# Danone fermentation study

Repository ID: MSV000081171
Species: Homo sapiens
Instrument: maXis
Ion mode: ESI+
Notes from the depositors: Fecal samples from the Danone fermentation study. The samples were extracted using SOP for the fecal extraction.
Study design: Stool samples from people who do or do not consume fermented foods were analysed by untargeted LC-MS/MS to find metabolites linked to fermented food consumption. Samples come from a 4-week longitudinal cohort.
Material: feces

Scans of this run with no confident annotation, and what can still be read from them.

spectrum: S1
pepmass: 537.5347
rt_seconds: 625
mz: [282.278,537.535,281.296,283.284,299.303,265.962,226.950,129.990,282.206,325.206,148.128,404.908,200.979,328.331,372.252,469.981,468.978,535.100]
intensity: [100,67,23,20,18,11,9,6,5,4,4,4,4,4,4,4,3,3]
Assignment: [M+H]+ of C34H68N2O2; a weak lead is N-[2-(hexadecanoylamino)ethyl]hexadecanamide, CCCCCCCCCCCCCCCC(=O)NCCNC(=O)CCCCCCCCCCCCCCC or something close to it. Likely class: Fatty Acyls.
Annotated peaks: 281.296 C18H37N2+; 282.278 C18H36NO+; 537.535 precursor
Candidates for C34H68N2O2 [M+H]+, with the chance of each: N-[2-(hexadecanoylamino)ethyl]hexadecanamide, CCCCCCCCCCCCCCCC(=O)NCCNC(=O)CCCCCCCCCCCCCCC (67%); not listed (33%)

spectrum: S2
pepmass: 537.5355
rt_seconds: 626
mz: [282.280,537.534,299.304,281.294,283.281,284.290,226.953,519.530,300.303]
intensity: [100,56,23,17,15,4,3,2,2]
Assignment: [M+H]+ of C34H68N2O2; a weak lead is N-[2-(hexadecanoylamino)ethyl]hexadecanamide, CCCCCCCCCCCCCCCC(=O)NCCNC(=O)CCCCCCCCCCCCCCC or something close to it. This scan alone may not settle the call.
Annotated peaks: 281.294 C18H37N2+; 282.280 C18H36NO+; 299.304 C18H39N2O+; 537.534 precursor
Candidates for C34H68N2O2 [M+H]+, with the chance of each: N-[2-(hexadecanoylamino)ethyl]hexadecanamide, CCCCCCCCCCCCCCCC(=O)NCCNC(=O)CCCCCCCCCCCCCCC (70%); not listed (30%)

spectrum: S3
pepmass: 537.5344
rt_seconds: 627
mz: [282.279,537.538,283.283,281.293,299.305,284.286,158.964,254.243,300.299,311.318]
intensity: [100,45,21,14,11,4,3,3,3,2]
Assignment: [M+H]+ of C34H68N2O2; a weak lead is N-[2-(hexadecanoylamino)ethyl]hexadecanamide, CCCCCCCCCCCCCCCC(=O)NCCNC(=O)CCCCCCCCCCCCCCC or something close to it. This scan alone may not settle the call.
Annotated peaks: 281.293 C18H37N2+; 282.279 C18H36NO+; 299.305 C18H39N2O+; 537.538 precursor
Candidates for C34H68N2O2 [M+H]+, with the chance of each: N-[2-(hexadecanoylamino)ethyl]hexadecanamide, CCCCCCCCCCCCCCCC(=O)NCCNC(=O)CCCCCCCCCCCCCCC (70%); not listed (30%)

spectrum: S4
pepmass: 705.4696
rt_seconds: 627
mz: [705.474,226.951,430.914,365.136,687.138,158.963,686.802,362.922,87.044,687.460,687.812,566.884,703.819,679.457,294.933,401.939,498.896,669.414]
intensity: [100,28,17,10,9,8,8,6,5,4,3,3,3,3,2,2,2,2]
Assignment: Mass differences fit H2O to 687.460. Low-mass fragments fit 87.044 C4H7O2+. No confident formula. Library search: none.

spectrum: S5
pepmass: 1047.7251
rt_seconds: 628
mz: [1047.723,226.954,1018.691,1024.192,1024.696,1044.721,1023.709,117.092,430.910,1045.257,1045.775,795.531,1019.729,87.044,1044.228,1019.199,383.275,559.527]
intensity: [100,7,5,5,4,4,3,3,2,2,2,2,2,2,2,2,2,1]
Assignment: Mass differences fit CO to 1019.729. Low-mass fragments fit 87.044 C4H7O2+. No confident formula. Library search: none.

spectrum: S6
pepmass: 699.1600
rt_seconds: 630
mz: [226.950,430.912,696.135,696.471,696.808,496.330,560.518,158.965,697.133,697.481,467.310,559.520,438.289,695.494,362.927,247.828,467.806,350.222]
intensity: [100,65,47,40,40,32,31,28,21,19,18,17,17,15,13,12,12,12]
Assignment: No confident formula. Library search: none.

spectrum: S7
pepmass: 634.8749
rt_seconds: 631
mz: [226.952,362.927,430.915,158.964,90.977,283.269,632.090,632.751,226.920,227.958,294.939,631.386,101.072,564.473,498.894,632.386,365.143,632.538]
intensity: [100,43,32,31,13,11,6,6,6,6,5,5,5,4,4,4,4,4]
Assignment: Likely inorganic or metal-containing ion.

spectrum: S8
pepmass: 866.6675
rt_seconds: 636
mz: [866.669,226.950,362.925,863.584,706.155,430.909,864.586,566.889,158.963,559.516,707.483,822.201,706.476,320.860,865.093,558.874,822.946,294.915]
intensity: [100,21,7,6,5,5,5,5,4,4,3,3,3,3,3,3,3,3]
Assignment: Best ion formula, uncertain: C48H93NNaO10+. Another ion of the same compound would help confirm this.

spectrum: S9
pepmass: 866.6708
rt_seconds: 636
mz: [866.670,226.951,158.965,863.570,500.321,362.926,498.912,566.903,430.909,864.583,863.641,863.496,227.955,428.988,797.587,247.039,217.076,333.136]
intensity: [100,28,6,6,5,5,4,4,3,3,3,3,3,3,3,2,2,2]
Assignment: Best ion formula, uncertain: C48H93NNaO10+. Another ion of the same compound would help confirm this.

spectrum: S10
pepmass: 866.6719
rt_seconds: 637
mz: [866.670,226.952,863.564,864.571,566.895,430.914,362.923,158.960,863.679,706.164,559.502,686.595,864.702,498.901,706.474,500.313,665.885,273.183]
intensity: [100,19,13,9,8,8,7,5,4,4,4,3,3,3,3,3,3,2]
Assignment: Best ion formula, uncertain: C48H93NNaO10+. Another ion of the same compound would help confirm this.

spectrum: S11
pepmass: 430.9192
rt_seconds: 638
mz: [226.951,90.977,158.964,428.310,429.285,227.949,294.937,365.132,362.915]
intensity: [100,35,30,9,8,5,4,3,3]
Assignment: Likely inorganic or metal-containing ion.

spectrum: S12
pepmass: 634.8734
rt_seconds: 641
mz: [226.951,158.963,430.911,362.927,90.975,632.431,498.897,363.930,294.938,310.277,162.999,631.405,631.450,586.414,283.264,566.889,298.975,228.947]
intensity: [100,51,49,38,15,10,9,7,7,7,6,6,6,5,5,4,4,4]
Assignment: Likely inorganic or metal-containing ion.

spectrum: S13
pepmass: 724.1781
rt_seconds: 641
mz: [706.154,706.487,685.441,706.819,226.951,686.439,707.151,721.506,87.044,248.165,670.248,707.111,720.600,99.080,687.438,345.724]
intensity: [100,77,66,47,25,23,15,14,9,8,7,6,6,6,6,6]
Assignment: Mass differences fit NH3 to 707.151. Low-mass fragments fit 87.044 C4H7O2+. No confident formula. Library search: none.

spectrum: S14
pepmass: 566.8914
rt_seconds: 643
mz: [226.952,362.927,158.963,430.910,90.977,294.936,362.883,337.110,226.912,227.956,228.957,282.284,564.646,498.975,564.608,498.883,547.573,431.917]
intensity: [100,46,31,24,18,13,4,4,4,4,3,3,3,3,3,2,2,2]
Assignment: Likely inorganic or metal-containing ion.

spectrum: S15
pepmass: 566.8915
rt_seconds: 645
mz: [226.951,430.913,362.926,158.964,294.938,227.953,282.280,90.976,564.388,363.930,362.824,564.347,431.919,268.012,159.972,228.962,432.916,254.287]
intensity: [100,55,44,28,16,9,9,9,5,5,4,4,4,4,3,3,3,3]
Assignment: Likely inorganic or metal-containing ion.

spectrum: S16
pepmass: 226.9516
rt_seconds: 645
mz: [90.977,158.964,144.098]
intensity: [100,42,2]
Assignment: Likely inorganic or metal-containing ion.

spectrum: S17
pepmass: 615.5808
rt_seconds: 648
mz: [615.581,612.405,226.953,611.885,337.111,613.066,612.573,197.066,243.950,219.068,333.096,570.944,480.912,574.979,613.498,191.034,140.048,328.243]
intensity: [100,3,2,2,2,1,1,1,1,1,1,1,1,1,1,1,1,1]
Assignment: Best ion formula, uncertain: C38H76N2NaO2+. Another ion of the same compound would help confirm this.

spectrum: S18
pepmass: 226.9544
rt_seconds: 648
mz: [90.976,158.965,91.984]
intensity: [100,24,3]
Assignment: Reads as salt cluster ion (C3HO4F3Na3+).

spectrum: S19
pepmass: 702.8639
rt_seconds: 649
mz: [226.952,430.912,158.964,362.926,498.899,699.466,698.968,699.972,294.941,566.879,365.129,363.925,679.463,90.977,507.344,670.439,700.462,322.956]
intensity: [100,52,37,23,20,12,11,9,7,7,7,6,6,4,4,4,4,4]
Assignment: Reads as salt cluster ion (C10H6O16F6Na9+). This scan alone may not settle the call.

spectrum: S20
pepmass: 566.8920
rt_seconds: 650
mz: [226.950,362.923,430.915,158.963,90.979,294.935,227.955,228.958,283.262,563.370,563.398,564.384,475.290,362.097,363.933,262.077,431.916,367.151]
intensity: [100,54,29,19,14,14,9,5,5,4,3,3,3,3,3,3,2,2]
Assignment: Likely inorganic or metal-containing ion.

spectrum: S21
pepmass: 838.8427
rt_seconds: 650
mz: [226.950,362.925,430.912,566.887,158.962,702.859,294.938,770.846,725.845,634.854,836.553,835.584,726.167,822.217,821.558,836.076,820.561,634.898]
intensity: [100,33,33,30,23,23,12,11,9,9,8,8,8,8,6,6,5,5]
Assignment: Reads as salt cluster ion (C12H8O20F6Na11+).

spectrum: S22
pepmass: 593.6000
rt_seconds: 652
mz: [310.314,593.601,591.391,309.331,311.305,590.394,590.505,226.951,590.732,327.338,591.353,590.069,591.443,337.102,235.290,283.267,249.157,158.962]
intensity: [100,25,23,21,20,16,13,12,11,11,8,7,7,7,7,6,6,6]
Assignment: Best ion formula, uncertain: C38H77N2O2+. Some main peaks are unassigned, so the spectrum may be mixed.

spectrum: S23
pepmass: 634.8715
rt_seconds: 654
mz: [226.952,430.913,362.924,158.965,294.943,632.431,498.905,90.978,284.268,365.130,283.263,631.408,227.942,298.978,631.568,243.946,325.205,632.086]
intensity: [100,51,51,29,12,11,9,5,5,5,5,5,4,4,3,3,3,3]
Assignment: Likely inorganic or metal-containing ion.

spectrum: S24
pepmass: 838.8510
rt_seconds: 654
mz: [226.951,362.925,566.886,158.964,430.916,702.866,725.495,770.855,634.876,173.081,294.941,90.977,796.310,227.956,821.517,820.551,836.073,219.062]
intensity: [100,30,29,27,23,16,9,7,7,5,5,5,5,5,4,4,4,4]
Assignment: Reads as salt cluster ion (C12H8O20F6Na11+).

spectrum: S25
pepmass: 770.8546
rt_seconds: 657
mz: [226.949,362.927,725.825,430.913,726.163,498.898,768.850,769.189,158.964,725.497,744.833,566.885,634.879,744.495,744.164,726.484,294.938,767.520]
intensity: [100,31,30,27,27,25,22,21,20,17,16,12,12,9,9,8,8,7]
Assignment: Reads as salt cluster ion (C11H7O18F6Na10+). This scan alone may not settle the call.
